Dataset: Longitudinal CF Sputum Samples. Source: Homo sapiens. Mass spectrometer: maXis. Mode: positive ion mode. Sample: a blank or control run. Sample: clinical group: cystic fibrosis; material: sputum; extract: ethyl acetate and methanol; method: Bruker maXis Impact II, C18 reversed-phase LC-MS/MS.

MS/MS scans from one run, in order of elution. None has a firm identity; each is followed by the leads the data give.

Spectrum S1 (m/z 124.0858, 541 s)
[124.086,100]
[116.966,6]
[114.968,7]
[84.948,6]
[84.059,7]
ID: Tentative composition C6H10N3+. This scan alone may not settle the call.

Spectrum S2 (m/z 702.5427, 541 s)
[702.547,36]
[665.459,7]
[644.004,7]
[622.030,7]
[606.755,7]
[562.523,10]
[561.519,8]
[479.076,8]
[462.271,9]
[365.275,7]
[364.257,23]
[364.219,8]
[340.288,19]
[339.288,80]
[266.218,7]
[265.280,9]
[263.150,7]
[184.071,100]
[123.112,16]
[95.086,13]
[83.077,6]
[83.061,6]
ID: Composition C39H77NO7P+; not identified further. Class: Glycerophospholipids. (p = 0.90).
Peak assignments: m/z 95.086 C7H11+ | m/z 339.288 C21H39O3+ | m/z 364.257 C18H39NO4P+ | m/z 561.519 C37H69O3+ loss of C2H8NO4P | m/z 702.547 C39H77NO7P+ (precursor)

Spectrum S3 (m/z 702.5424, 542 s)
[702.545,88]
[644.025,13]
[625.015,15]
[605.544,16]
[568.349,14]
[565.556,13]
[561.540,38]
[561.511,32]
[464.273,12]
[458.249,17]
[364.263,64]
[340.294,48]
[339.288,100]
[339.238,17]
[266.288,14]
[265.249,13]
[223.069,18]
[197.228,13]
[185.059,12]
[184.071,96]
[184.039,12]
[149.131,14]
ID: Tentative composition C39H77NO7P+. Class: Glycerophospholipids. (p = 0.75).
Peak assignments: m/z 149.131 C11H17+ | m/z 184.039 C11H6NO2+ | m/z 185.059 C12H9O2+ | m/z 197.228 C14H29+ | m/z 339.288 C21H39O3+ | m/z 464.273 C22H43NO7P+ | m/z 565.556 C37H73O3+ loss of C2H4NO4P | m/z 605.544 C39H73O4+ loss of H4NO3P | m/z 702.545 C39H77NO7P+ (precursor)

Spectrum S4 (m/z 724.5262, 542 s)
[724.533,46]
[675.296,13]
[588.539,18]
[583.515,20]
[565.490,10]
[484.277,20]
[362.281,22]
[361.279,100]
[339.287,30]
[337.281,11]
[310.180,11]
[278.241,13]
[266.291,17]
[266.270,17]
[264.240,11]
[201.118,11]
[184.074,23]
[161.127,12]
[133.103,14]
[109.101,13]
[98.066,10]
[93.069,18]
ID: Tentative composition C39H76NNaO7P+. This ion alone may not settle the call.

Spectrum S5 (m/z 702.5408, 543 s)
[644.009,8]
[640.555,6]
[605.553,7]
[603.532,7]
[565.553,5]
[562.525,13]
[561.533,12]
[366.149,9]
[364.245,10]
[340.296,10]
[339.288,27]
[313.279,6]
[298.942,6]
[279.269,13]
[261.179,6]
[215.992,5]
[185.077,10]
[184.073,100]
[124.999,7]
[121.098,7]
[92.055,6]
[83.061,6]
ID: Tentative composition C39H77NO7P+. Class: Glycerophospholipids. (p = 0.75).
Peak assignments: m/z 124.999 C2H6O4P+ | m/z 279.269 C19H35O+ | m/z 339.288 C21H39O3+ | m/z 561.533 C34H74O3P+ loss of C5H3NO4 | m/z 565.553 C37H73O3+ loss of C2H4NO4P | m/z 603.532 C39H71O4+ loss of H6NO3P | m/z 605.553 C39H73O4+ loss of H4NO3P

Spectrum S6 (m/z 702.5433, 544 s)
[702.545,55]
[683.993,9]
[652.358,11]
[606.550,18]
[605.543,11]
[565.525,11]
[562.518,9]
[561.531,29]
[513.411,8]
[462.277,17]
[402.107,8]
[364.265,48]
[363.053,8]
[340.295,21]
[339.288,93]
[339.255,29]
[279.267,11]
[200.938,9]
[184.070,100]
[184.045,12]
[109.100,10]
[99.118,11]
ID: Tentative composition C39H77NO7P+. Class: Glycerophospholipids. (p = 0.75).
Peak assignments: m/z 99.118 C7H15+ | m/z 109.100 C8H13+ | m/z 279.267 C19H35O+ | m/z 339.288 C21H39O3+ | m/z 561.531 C34H74O3P+ loss of C5H3NO4 | m/z 562.518 C36H68NO3+ loss of C3H9O4P | m/z 606.550 C38H72NO4+ loss of CH5O3P | m/z 702.545 C39H77NO7P+ (precursor)

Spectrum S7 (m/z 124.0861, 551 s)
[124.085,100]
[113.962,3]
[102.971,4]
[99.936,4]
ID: Tentative composition C6H10N3+.

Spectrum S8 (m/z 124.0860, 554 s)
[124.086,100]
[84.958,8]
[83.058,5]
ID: Tentative composition C6H10N3+. This scan alone may not settle the call.

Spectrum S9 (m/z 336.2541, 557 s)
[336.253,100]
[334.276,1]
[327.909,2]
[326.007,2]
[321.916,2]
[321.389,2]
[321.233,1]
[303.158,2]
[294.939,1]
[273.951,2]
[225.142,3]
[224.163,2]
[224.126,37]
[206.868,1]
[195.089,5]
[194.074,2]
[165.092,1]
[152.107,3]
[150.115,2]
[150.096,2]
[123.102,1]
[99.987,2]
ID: Ion C20H34NO3+, likely [M+H]+ of C20H33NO3; structure open. (p = 0.84).
Peak assignments: m/z 152.107 C9H14NO+ loss of C11H20O2 | m/z 224.126 C12H18NO3+ loss of C8H16 | m/z 224.163 C13H22NO2+ loss of C7H12O | m/z 336.253 C20H34NO3+ (precursor)

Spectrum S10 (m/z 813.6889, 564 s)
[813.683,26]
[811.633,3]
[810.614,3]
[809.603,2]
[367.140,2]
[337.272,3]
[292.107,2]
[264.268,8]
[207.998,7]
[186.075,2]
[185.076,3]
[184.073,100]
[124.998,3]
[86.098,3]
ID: Ion C47H94N2O6P+, likely [M+H]+ of C47H93N2O6P; structure open. Class: Sphingolipids. (p = 0.82).
Peak assignments: m/z 207.998 C5H7NO6P+ | m/z 264.268 C18H34N+ | m/z 813.683 C47H94N2O6P+ (precursor)

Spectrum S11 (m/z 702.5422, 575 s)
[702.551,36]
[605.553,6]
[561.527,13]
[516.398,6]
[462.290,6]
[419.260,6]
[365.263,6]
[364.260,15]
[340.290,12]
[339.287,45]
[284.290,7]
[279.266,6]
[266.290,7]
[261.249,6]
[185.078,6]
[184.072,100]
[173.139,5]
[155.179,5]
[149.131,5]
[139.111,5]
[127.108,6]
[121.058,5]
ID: Tentative composition C39H77NO7P+. Class: Glycerophospholipids. (p = 0.75).
Peak assignments: m/z 139.111 C9H15O+ | m/z 149.131 C11H17+ | m/z 155.179 C11H23+ | m/z 279.266 C19H35O+ | m/z 339.287 C21H39O3+ | m/z 561.527 C37H69O3+ loss of C2H8NO4P | m/z 605.553 C39H73O4+ loss of H4NO3P

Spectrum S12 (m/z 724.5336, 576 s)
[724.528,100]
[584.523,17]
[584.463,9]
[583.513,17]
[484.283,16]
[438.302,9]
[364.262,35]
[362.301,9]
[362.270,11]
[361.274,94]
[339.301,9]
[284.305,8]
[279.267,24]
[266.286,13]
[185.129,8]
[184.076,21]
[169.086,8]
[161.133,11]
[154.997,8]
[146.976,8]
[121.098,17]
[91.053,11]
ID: Composition C41H75NO7P+; not identified further. Class: Glycerophospholipids. This scan alone may not settle the call. (p = 0.97).
Peak assignments: m/z 91.053 C7H7+ | m/z 161.133 C12H17+ | m/z 169.086 C9H13O3+ | m/z 266.286 C18H36N+ | m/z 279.267 C19H35O+ | m/z 339.301 C25H39+ | m/z 361.274 C23H37O3+ | m/z 362.270 C22H36NO3+ | m/z 484.283 C25H43NO6P+ | m/z 724.528 C41H75NO7P+ (precursor)

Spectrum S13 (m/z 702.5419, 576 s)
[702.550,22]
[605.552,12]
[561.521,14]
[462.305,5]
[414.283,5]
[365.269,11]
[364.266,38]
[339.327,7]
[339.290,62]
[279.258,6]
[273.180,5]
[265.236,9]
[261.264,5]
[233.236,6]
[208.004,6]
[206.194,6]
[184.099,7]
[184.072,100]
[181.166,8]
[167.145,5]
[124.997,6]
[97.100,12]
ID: Tentative composition C39H77NO7P+. Class: Glycerophospholipids. (p = 0.75).
Peak assignments: m/z 97.100 C7H13+ | m/z 339.290 C21H39O3+ | m/z 339.327 C22H43O2+ | m/z 561.521 C37H69O3+ loss of C2H8NO4P | m/z 605.552 C39H73O4+ loss of H4NO3P

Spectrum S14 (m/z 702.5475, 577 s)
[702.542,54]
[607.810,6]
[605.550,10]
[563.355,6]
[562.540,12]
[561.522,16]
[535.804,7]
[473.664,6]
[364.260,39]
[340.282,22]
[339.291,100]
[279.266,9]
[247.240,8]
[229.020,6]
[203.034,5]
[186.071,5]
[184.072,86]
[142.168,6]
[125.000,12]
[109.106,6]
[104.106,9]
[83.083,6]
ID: Tentative composition C39H77NO7P+. Class: Glycerophospholipids. This scan alone may not settle the call. (p = 0.89).
Peak assignments: m/z 104.106 C5H14NO+ | m/z 125.000 C2H6O4P+ | m/z 203.034 C11H7O4+ | m/z 247.240 C18H31+ | m/z 279.266 C19H35O+ | m/z 340.282 C20H38NO3+ | m/z 561.522 C37H69O3+ loss of C2H8NO4P | m/z 605.550 C39H73O4+ loss of H4NO3P | m/z 702.542 C39H77NO7P+ (precursor)

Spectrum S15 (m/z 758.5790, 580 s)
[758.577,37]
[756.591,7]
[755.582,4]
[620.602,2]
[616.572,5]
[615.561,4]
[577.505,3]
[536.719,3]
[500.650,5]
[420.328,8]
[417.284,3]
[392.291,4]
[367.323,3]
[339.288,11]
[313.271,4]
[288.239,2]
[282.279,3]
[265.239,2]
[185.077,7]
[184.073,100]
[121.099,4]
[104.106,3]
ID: A weak lead: SM 36:4;O3, C41H77N2O7P, [M+NH4]+. (p = 0.58).
Peak assignments: m/z 339.288 C21H39O3+ | m/z 758.577 C41H81N3O7P+ (precursor)

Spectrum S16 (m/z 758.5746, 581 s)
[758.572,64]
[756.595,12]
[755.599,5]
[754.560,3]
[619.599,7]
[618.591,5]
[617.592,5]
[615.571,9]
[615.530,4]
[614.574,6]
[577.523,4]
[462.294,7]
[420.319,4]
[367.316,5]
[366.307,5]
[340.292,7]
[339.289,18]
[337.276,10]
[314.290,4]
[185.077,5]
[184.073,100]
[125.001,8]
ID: Likely the lipid PC 34:2 (C42H80NO8P, [M+H]+). This scan alone may not settle the call. (p = 0.74).
Peak assignments: m/z 339.289 C21H39O3+ | m/z 367.316 C23H43O3+ | m/z 462.294 C23H45NO6P+ | m/z 615.571 C41H75O3+ loss of CH6NO5P | m/z 619.599 C41H79O3+ loss of CH2NO5P | m/z 758.572 C42H81NO8P+ (precursor)

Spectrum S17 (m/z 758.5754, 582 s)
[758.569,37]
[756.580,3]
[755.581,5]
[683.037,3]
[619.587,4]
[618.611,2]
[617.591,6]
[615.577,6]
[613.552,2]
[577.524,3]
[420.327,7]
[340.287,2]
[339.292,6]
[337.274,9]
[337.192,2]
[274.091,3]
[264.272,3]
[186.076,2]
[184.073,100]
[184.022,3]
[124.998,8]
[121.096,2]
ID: A weak lead: PC 34:2, C42H80NO8P, [M+H]+. This scan alone may not settle the call. (p = 0.64).
Peak assignments: m/z 124.998 C2H6O4P+ | m/z 337.274 C21H37O3+ | m/z 758.569 C42H81NO8P+ (precursor)

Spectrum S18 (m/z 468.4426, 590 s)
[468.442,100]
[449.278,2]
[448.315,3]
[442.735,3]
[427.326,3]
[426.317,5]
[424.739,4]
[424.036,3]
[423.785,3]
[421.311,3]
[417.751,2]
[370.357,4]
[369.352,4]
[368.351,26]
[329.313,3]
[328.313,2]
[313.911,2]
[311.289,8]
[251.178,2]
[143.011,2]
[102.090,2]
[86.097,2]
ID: Tentative composition C29H58NO3+. This scan alone may not settle the call.

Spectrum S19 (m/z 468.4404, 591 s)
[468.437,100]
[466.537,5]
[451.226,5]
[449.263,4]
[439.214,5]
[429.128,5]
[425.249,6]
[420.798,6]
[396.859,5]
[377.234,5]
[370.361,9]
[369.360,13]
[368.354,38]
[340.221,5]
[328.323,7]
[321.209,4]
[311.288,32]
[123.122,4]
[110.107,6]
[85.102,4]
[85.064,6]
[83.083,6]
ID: Tentative composition C29H58NO3+.

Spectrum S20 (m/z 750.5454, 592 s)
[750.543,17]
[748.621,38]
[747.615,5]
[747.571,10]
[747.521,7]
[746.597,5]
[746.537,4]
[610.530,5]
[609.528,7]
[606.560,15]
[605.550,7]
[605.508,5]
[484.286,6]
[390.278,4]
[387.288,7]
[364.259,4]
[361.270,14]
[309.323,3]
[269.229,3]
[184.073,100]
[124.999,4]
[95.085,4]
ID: Tentative composition C43H77NO7P+. This scan alone may not settle the call. (p = 0.82).
Peak assignments: m/z 361.270 C23H37O3+ | m/z 387.288 C25H39O3+ | m/z 605.550 C39H73O4+ loss of C4H4NO3P | m/z 606.560 C42H72NO+ loss of CH5O6P | m/z 610.530 C37H73NO3P+ loss of C6H4O4 | m/z 750.543 C43H77NO7P+ (precursor)

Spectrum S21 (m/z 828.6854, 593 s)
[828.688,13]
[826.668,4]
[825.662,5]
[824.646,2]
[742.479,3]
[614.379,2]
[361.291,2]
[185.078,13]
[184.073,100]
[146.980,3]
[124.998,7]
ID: Tentative composition C48H95NO7P+. (p = 0.67).
Peak assignments: m/z 124.998 C2H6O4P+ | m/z 828.688 C48H95NO7P+ (precursor)

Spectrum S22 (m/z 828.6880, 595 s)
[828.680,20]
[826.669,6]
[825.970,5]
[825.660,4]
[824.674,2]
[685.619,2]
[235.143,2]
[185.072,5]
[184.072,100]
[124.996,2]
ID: Tentative composition C48H95NO7P+. (p = 0.67)
